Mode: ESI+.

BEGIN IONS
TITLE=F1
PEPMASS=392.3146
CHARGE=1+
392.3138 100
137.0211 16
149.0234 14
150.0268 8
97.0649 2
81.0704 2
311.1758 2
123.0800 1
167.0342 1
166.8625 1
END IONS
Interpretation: The ion is C22H43NNaO3+. Another ion of the same compound would help confirm this. Retention 404 s.

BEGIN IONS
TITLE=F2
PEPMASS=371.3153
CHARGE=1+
147.0652 100 C6H11O4+
129.0547 91 C6H9O3+
111.0442 61 C6H7O2+
101.0597 56 C5H9O2+
83.0493 5 C5H7O+
136.0429 4
371.3158 4 C22H43O4+ (precursor)
123.0421 3
292.8637 3
320.7272 3
287.9250 2
160.1956 2
122.8371 2
END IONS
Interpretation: [M+H]+ of C22H42O4, probably Di(2-ethylhexyl) adipate, CCCCC(CC)COC(=O)CCCCC(=O)OCC(CC)CCCC. Likely class: Fatty Acyls. (p = 0.71). Retention 427 s.
Chance of each structure for C22H42O4 [M+H]+: 0.71 Di(2-ethylhexyl) adipate, CCCCC(CC)COC(=O)CCCCC(=O)OCC(CC)CCCC; 0.05 bis(2,2,4-trimethylpentyl) hexanedioate, CC(C)CC(C)(C)COC(=O)CCCCC(=O)OCC(C)(C)CC(C)C; 0.04 Dioctyl adipate, CCCCCCCCOC(=O)CCCCC(=O)OCCCCCCCC; 0.20 something else

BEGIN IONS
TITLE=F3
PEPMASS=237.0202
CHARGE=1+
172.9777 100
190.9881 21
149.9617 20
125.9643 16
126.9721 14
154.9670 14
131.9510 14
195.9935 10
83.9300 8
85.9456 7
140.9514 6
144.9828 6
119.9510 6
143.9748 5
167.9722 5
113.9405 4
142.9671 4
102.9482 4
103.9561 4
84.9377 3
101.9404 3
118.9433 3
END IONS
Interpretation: Likely inorganic or metal-containing ion. (p = 0.80). Retention 491 s.

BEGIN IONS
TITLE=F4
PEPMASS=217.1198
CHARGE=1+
175.0981 100 C9H11N4+
176.0923 76 C8H10N5+
217.1210 71 C10H13N6+ (precursor)
135.0666 55 C6H7N4+
176.1073 55
134.0715 52 C7H8N3+
110.0715 48 C5H8N3+
200.1071 44
135.0787 34 C7H9N3+•
177.1005 32
149.0821 32 C7H9N4+
158.0717 23 C9H8N3+
95.0604 21 C5H7N2+
85.0511 19
202.1095 16
82.0528 15
133.0759 15 C8H9N2+
137.0822 15 C6H9N4+
136.0747 14 C6H8N4+•
190.1077 13
111.0792 13
122.0716 13 C6H8N3+
124.0868 12 C6H10N3+
133.0639 11 C7H7N3+•
162.0898 11 C8H10N4+•
107.0605 11 C6H7N2+
148.0870 11 C8H10N3+
174.0907 10 C9H10N4+•
END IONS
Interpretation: Ion formula probably C10H13N6+. (p = 0.74). Retention 478 s.

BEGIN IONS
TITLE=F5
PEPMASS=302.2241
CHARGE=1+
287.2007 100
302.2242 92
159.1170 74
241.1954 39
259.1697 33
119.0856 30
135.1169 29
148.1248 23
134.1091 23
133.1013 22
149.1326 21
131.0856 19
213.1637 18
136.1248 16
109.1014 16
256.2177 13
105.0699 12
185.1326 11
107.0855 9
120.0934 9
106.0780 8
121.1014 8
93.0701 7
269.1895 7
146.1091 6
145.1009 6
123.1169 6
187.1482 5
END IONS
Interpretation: Mass differences fit CH2O2 to 256.2177. Candidate ion formulas, none certain: C16H33NO2P+, score 0.67. The first would be C16H32NO2P as [M+H]+. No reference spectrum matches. Retention 383 s.

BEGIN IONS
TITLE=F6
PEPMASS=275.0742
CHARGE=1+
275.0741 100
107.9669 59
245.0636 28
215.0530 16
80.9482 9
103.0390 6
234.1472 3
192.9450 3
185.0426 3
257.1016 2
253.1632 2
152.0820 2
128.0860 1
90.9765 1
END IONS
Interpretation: Mass differences fit CH2O to 245.0636, C2H4O2 to 215.0530. Candidate ion formulas, none certain: C15H15O3S+, score 0.82. If C15H15O3S+: assigned ions: 245.0636 C14H13O2S+, 215.0530 C13H11OS+, 185.0426 C12H9S+, 103.0390 C4H7O3+. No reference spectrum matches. Retention 484 s.

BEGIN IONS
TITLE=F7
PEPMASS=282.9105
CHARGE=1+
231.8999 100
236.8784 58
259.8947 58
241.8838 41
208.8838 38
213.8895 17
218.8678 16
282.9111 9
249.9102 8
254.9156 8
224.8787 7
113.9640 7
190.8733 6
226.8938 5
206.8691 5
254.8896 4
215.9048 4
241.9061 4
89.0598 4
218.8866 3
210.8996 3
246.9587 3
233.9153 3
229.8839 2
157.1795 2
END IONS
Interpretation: Likely inorganic or metal-containing ion. (p = 0.80). Retention 496 s.

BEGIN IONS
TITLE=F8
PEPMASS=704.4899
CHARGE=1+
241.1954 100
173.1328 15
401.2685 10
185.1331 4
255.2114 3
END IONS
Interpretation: Candidate ion formulas, none certain: C44H66NO6+, score 0.31. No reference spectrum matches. Retention 466 s.

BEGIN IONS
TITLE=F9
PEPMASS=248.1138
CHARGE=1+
161.0823 100 C8H9N4+
179.0928 78 C8H11N4O+
137.0823 54 C6H9N4+
220.1195 33 C10H14N5O+
207.0879 12 C9H11N4O2+
165.0770 10 C7H9N4O+
202.1093 8 C10H12N5+
95.0604 7 C5H7N2+
120.0555 5 C6H6N3+
END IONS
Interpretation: Ion formula probably C11H14N5O2+. (p = 0.61). Retention 454 s.

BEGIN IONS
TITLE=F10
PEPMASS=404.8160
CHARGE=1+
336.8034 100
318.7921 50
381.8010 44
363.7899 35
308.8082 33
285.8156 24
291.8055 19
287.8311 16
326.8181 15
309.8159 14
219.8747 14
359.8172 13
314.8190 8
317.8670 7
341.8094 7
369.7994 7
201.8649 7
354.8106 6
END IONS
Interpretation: Likely inorganic or metal-containing ion. (p = 0.80). Retention 508 s.

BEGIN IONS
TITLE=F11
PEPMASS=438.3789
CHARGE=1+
89.0598 100
239.1491 84 C10H23O6+
133.0860 73
177.1122 14
195.1222 8 C8H19O5+
151.0968 7 C6H15O4+
85.1014 5 C6H13+
421.3544 4 C23H49O6+
107.0704 3
185.1539 3
155.1431 2
END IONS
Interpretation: Ion C23H52NO6+, likely [M+NH4]+ of C23H48O6; structure open. Likely class: Organooxygen compounds. (p = 0.89). Retention 385 s.
Chance of each structure for C23H48O6 [M+NH4]+: 0.20 2-[2-[2-[2-(2-tridecoxyethoxy)ethoxy]ethoxy]ethoxy]ethanol, CCCCCCCCCCCCCOCCOCCOCCOCCOCCO; 0.11 CCCCCCCCCCCC(C)OCCOCCOCCOCCOCCO (in silico); 0.69 something else

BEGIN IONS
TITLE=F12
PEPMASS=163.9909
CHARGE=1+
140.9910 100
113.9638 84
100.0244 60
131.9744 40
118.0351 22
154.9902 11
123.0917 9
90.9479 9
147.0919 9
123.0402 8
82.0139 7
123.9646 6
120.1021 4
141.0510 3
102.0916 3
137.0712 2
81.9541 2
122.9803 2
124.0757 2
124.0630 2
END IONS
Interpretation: Probably not a sample metabolite as such: iron adduct ion, FeC5H6N3+. (p = 0.76). Retention 487 s.

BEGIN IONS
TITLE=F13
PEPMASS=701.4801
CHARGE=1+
173.1326 100 C13H17+
255.2107 17 C19H27+
401.2691 16 C25H37O4+
185.1325 9 C14H17+
131.0854 7 C10H11+
384.3234 4
159.1170 4 C12H15+
665.5995 3
401.3521 2
END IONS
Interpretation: Ion C45H65O6+, likely [M+H]+ of C45H64O6; structure open. Likely class: Prenol lipids. (p = 0.83). Retention 452 s.
Chance of each structure for C45H64O6 [M+H]+: 0.49 CC(C)c1ccc2c(c1)CCC1C(C)(C(=O)OCC(CO)(CO)COC(=O)C3(C)CCCC4(C)c5ccc(C(C)C)cc5CCC34)CCCC21C; 0.08 CC(C)c1ccc2c(c1)CCC1CC(C)(C(=O)OCC(CO)(CO)COC(=O)C3(C)CCC4(C)c5ccc(C(C)C)cc5CCC4C3)CCC21C; 0.04 CC(C)c1ccc2c(c1)CCC1C(C)C(C(=O)OCC(CO)(CO)COC(=O)C3(C)CCCC4(C)c5ccc(C(C)C)cc5CCC34)CCC21C; 0.39 something else

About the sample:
Acquired on: Q Exactive
Sample metadata: run type: blank
Dataset: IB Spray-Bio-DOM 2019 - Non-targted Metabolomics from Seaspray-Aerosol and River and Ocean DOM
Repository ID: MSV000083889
